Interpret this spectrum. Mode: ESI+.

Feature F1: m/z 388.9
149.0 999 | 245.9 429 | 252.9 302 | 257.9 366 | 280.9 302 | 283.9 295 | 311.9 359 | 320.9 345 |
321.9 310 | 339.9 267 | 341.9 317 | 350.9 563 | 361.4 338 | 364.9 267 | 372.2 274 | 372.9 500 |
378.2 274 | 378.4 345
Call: Reads as inorganic or metal-containing ion. tR 49.6 min.

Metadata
Instrument: maXis
This injection: run type: medium control; dose: 8 mg per 100 uL; material: plant feed
Title: Autism MIA mouse model 20140808
MassIVE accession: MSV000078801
